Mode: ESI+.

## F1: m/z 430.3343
107.0866:2 120.0816:100[C8H10N+] 121.0860:6 131.0496:3 149.0595:4[C9H9O2+] 149.1329:3 166.0869:44[C9H12NO2+] 167.0899:6 427.3429:25 428.3507:10
Annotation: Tentatively the lipid FA 18:1 amide of phenylalanine (C27H43NO3, [M+H]+). (p = 0.59). Retention time: 8.5 min.

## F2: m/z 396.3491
81.0732:5 86.0970:100[C5H12N+] 93.0703:12[C7H9+] 95.0857:13[C7H11+] 97.0676:7 107.0859:8[C8H11+] 109.1039:6 123.1171:5[C9H15+] 132.1019:73[C6H14NO2+] 135.1169:11[C10H15+] 145.1011:19[C11H13+] 147.1171:10[C11H15+] 149.1324:6[C11H17+] 159.1161:11[C12H15+]
Annotation: Probably FA 18:1 amide of leucine, C24H45NO3, as [M+H]+. (p = 0.73). Retention time: 8.5 min.

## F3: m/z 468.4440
102.0920:15[C5H12NO+] 123.1162:8[C9H15+] 188.0725:7 311.2959:52[C20H39O2+] 312.3017:11 328.3227:16[C20H42NO2+] 368.3014:5 368.3535:100[C23H46NO2+] 369.3584:25 370.3580:4 465.3372:7 466.3445:4 466.5262:3 468.4424:55[C29H58NO3+ precursor]
Annotation: [M+H]+ of C29H57NO3; a weak lead is CCCCCCCCCCCCCCCCCC(=O)OCCN1C(C)(C)CC(O)CC1(C)C or something close to it. Class: Fatty Acyls. (p = 0.62). Retention time: 8.6 min.
Possible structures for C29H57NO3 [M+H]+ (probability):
  CCCCCCCCCCCCCCCCCC(=O)OCCN1C(C)(C)CC(O)CC1(C)C, p=62%
  none of these, p=38%

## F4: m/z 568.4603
102.0924:6[C5H12NO+] 123.1176:14[C9H15+] 124.1204:2 311.2957:22[C20H39O2+] 312.3007:5 328.3228:2 368.3543:100[C23H46NO2+] 369.3585:27 370.3595:3 394.3681:5[C25H48NO2+] 568.4590:30[C33H62NO6+ precursor]
Annotation: Likely formula C33H61NO6 ([M+H]+, ion C33H62NO6+). (p = 0.85). Retention time: 8.7 min.
Possible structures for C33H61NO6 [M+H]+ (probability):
  CCCCCCCCCCCCCCCCCC(=O)OCCN1C(C)(C)CC(OC(=O)CCC(=O)O)CC1(C)C (in silico), p=21%
  none of these, p=79%

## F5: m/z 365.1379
105.0330:3 109.1047:3 153.0003:3 174.9916:3 189.0028:3 243.0977:13[C13H16NaO3+] 365.1375:100[C20H22NaO5+ precursor]
Annotation: Tentative composition C20H22NaO5+. This scan alone may not settle the call. (p = 0.89). Retention time: 8.7 min.

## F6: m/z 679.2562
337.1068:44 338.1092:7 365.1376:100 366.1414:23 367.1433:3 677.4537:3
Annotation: Formula candidates: C40H39O10+, score 0.19. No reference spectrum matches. Retention time: 8.7 min.

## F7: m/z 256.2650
69.0712:8[C5H9+] 70.0667:10[C4H8N+] 81.0720:4[C6H9+] 83.0866:6[C6H11+] 84.0823:17[C5H10N+] 95.0857:3[C7H11+] 97.1022:5[C7H13+] 98.0982:5[C6H12N+] 109.1012:2[C8H13+] 126.1269:3[C8H16N+] 224.2380:2[C15H30N+ (CH4O lost)] 238.2569:20 239.2549:4 256.2651:100[C16H34NO+ precursor]
Annotation: Likely formula C16H33NO ([M+H]+, ion C16H34NO+). (p = 0.98). Retention time: 8.8 min.

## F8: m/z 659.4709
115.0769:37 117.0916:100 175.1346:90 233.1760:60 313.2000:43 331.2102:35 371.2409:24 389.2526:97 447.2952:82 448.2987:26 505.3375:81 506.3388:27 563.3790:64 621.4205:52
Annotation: Formula candidates: C43H63O5+, score 0.21. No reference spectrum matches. Retention time: 8.9 min.

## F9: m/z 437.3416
123.1181:3[C9H15+] 135.1172:5[C10H15+] 137.1341:4[C10H17+] 147.1174:3[C11H15+] 149.0978:3[C10H13O+] 175.1457:3 187.1467:3[C14H19+] 191.1792:4[C14H23+] 233.1885:3[C16H25O+] 235.1715:4[C15H23O2+] 287.2404:8[C20H31O+] 419.3311:6[C30H43O+ (H2O lost)] 423.3648:4 437.3429:100[C30H45O2+ precursor]
Annotation: Tentative composition C30H45O2+. (p = 0.52). Retention time: 8.9 min.

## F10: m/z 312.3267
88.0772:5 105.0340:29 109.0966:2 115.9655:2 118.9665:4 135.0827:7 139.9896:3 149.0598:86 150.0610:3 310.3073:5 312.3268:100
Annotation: Composition C20H42NO+; not identified further. This scan alone may not settle the call. Retention time: 8.9 min.

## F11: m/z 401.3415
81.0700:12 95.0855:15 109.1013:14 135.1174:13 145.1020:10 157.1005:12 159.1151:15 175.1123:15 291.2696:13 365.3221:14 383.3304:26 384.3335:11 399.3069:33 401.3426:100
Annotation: Losses from the precursor: H2O to 383.3304, 2 H2O to 365.3221. No confident formula. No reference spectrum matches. Retention time: 9.0 min.

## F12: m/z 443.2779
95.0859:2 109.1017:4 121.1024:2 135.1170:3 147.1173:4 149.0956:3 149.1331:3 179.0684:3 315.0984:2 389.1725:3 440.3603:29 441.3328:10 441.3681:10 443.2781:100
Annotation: Small ions: 121.1024 C9H13+. No confident formula. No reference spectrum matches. Retention time: 9.1 min.

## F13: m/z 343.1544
93.0692:4 105.0333:95[C7H5O+] 163.0753:100[C10H11O2+] 164.0801:12
Annotation: [M+H]+ of C20H22O5; best candidate, uncertain: Di(propylene glycol) dibenzoate, CC(COCC(C)OC(=O)c1ccccc1)OC(=O)c1ccccc1. Class: Benzene and substituted derivatives. (p = 0.61). Retention time: 9.1 min.
Possible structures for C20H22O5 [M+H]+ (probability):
  Di(propylene glycol) dibenzoate, CC(COCC(C)OC(=O)c1ccccc1)OC(=O)c1ccccc1, p=61%
  2-(2-benzoyloxypropoxy)propyl benzoate, CC(COC(=O)c1ccccc1)OCC(C)OC(=O)c1ccccc1, p=11%
  3-(3-benzoyloxypropoxy)propyl benzoate, O=C(OCCCOCCCOC(=O)c1ccccc1)c1ccccc1, p=10%
  2-(1-benzoyloxypropan-2-yloxy)propyl benzoate, CC(COC(=O)c1ccccc1)OC(C)COC(=O)c1ccccc1, p=9%
  none of these, p=9%

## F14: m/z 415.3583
95.0859:12[C7H11+] 107.0865:6[C8H11+] 109.1030:7[C8H13+] 137.1327:6[C10H17+] 147.1159:13[C11H15+] 149.1337:5[C11H17+] 157.1025:9[C12H13+] 159.1191:8[C12H15+] 173.1315:6[C13H17+] 175.1111:14[C12H15O+] 379.3324:5 397.3474:26[C28H45O+ (H2O lost)] 398.3510:8 415.3581:100[C28H47O2+ precursor]
Annotation: Likely formula C28H46O2 ([M+H]+, ion C28H47O2+). This scan alone may not settle the call. (p = 0.78). Retention time: 9.2 min.
Possible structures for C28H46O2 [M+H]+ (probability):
  CC(C)C(C)CCC(C)C1CCC2C3C(C=O)=C4CC(O)CCC4(C)C3CCC12C, p=7%
  7-Ketocampesterol, CC(C)C(C)CCC(C)C1CCC2C3C(=O)C=C4CC(O)CCC4(C)C3CCC12C, p=4%
  CCC(CCCC1CCC2C3C(=O)C=C4CC(O)CCC4(C)C3CCC12C)C(C)C, p=3%
  CC(CCCC(C)(C)C)C1CCC2C3C(=O)C=C4CC(O)CCC4(C)C3CCC12C, p=3%
  none of these, p=83%

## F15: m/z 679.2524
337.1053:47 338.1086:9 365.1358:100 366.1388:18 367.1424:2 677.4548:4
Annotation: Formula candidates: C40H39O10+, score 0.09. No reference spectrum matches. Retention time: 9.2 min.

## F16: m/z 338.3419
83.0865:98[C6H11+] 93.0701:44[C7H9+] 95.0858:69[C7H11+] 97.0655:52[C6H9O+] 97.1012:90[C7H13+] 100.0757:73[C5H10NO+] 107.0860:53[C8H11+] 111.0806:50[C7H11O+] 114.0916:77[C6H12NO+] 121.1017:66[C9H13+] 125.0965:44[C8H13O+] 135.1172:91[C10H15+] 149.1323:61[C11H17+] 338.3420:100[C22H44NO+ precursor]
Annotation: Likely formula C22H43NO ([M+H]+, ion C22H44NO+). Class: Fatty Acyls. (p = 0.97). Retention time: 9.2 min.

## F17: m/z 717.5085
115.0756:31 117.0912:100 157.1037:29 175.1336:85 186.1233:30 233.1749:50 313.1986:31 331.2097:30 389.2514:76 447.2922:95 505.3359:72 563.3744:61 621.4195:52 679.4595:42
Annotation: No confident formula. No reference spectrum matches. Retention time: 9.2 min.

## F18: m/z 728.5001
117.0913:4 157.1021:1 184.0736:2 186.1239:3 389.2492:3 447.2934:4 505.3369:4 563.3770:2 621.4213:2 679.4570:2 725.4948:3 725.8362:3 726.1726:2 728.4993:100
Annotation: Formula candidates: C39H70NO11+, score 0.13. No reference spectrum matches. Retention time: 9.2 min.

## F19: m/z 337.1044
83.0863:31[C6H11+] 93.0704:17[C7H9+] 95.0859:19[C7H11+] 97.0654:19[C6H9O+] 97.1018:26[C7H13+] 100.0760:27 111.0811:20[C7H11O+] 114.0916:22 121.1016:20[C9H13+] 128.1071:16 135.1169:23[C10H15+] 139.1098:16 149.1319:22 337.1038:100[C18H18NaO5+ precursor]
Annotation: Tentative composition C18H18NaO5+. This scan alone may not settle the call. (p = 0.83). Retention time: 9.2 min.

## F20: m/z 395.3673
81.0709:24[C6H9+] 95.0861:31[C7H11+] 105.0701:25[C8H9+] 109.1012:28[C8H13+] 131.0859:32[C10H11+] 133.1010:51[C10H13+] 145.1011:98[C11H13+] 147.1163:60[C11H15+] 157.1009:24[C12H13+] 159.1170:100[C12H15+] 161.1327:23[C12H17+] 173.1319:29[C13H17+] 199.1479:23[C15H19+] 395.3674:72[C29H47+ precursor]
Annotation: Tentative composition C29H47+. Class: Steroids and steroid derivatives. (p = 0.88). Retention time: 9.3 min.
Possible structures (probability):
  Ikshusterol, CCC(CCC(C)C1CCC2C3C(O)C=C4CC(O)CCC4(C)C3CCC12C)C(C)C as [M+H-2H2O]+, p=19%
  Stigmast-4-ene-3,6-diol, CCC(CCC(C)C1CCC2C3CC(O)C4=CC(O)CCC4(C)C3CCC12C)C(C)C as [M+H-2H2O]+, p=4%
  CCC(CCC(C)C1CCC2C3C=CC4=CC=CCC4(C)C3CCC12C)C(C)C as [M+H]+, p=4%
  none of these, p=73%

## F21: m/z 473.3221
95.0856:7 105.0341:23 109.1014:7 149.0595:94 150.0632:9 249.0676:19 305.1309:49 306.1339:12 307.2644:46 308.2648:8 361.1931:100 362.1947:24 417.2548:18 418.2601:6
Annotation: Composition C29H46O3P+; not identified further. This scan alone may not settle the call. Retention time: 9.3 min.

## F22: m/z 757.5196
117.0912:4[C6H13O2+] 157.1046:2 175.1333:3[C9H19O3+] 184.0730:20 186.1241:2[C11H17NNa+] 389.2528:4 445.2333:2 447.2916:4 505.3379:4 563.3777:3 621.4185:3 679.4611:4 737.5063:2 757.5199:100[C42H75N2NaO6P+ precursor]
Annotation: Tentative composition C42H75N2NaO6P+. Another ion of the same compound would help confirm this. (p = 0.74). Retention time: 9.4 min.

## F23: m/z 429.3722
81.0701:7[C6H9+] 95.0866:7[C7H11+] 109.1021:6[C8H13+] 145.1017:5[C11H13+] 147.1163:5[C11H15+] 157.1016:8[C12H13+] 159.1174:9[C12H15+] 163.1117:7[C11H15O+] 175.1119:17[C12H15O+] 211.1491:5[C16H19+] 393.3530:9[C29H45+ (2 H2O lost)] 411.3620:24[C29H47O+ (H2O lost)] 412.3663:9 429.3729:100[C29H49O2+ precursor]
Annotation: [M+H]+ of C29H48O2; a weak lead is CCC(CCC(C)C1CCC2C3C(=O)C=C4CC(O)CCC4(C)C3CCC12C)C(C)C or something close to it. Class: Steroids and steroid derivatives. (p = 0.50). Retention time: 9.4 min.
Possible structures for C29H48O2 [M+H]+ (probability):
  CCC(CCC(C)C1CCC2C3C(=O)C=C4CC(O)CCC4(C)C3CCC12C)C(C)C, p=24%
  6alpha-hydroxystigmast-4-en-3-one, CCC(CCC(C)C1CCC2C3CC(O)C4=CC(=O)CCC4(C)C3CCC12C)C(C)C, p=10%
  CCC(CCC(C)C1CCC2C3C(C=O)=C4CC(O)CCC4(C)C3CCC12C)C(C)C, p=5%
  none of these, p=61%

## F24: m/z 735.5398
87.0452:33[C4H7O2+] 99.0808:26[C6H11O+] 108.0864:65 115.0752:33[C6H11O2+] 117.0912:100[C6H13O2+] 137.1070:31[C8H13N2+] 157.1228:44[C9H17O2+] 166.1271:13 175.1328:72[C9H19O3+] 184.0733:50[C5H15NO4P+] 233.1746:32 291.2153:11 367.2715:9 554.5157:13
Annotation: Tentative composition C42H76N2O6P+. This scan alone may not settle the call. (p = 0.79). Retention time: 9.4 min.

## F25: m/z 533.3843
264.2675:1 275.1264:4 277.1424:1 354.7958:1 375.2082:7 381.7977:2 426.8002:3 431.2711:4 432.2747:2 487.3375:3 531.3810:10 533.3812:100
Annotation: Tentative composition C30H54NaO6+. Another ion of the same compound would help confirm this. Retention time: 9.5 min.

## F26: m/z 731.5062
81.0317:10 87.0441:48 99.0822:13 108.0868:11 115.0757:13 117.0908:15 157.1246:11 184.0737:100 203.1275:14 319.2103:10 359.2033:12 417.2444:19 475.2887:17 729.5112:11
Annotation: Small ions: 157.1246 C9H17O2+, 87.0441 C4H7O2+. No confident formula. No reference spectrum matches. Retention time: 9.6 min.

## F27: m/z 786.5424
117.0914:3[C6H13O2+] 175.1326:4[C9H19O3+] 184.0719:6 233.1731:3[C12H25O4+] 337.1055:2 389.2516:4 447.2923:5 471.3110:2 505.3377:4 563.3752:4 621.4193:4 679.4586:3 737.4946:2 786.5410:100[C44H78NNaO7P+ precursor]
Annotation: Tentative composition C44H78NNaO7P+. Another ion of the same compound would help confirm this. (p = 0.75). Retention time: 9.6 min.

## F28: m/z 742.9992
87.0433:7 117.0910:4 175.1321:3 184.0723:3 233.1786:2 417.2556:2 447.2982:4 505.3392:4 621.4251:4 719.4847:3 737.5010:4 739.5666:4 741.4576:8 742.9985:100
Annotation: Small ions: 87.0433 C4H7O2+. No confident formula. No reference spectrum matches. Retention time: 9.6 min.

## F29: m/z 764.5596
87.0449:34[C4H7O2+] 99.0805:40[C6H11O+] 108.0866:67 115.0759:47[C6H11O2+] 117.0911:100[C6H13O2+] 137.1064:38 157.1226:44[C9H17O2+] 166.1271:18 175.1323:98[C9H19O3+] 184.0740:13[C5H15NO4P+] 233.1742:39[C12H25O4+] 291.2162:12 367.2704:12 425.3124:12
Annotation: Tentatively the lipid PC O-36:6 (C44H78NO7P, [M+H]+). This scan alone may not settle the call. (p = 0.67). Retention time: 9.6 min.

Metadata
Organism: Homo sapiens
Acquired on: maXis
Preparation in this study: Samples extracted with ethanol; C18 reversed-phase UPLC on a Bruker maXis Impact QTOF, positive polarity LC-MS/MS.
This injection: clinical group: healthy late preterm infant; material: feces; method: C18 RP-UPLC maXis Impact positive mode
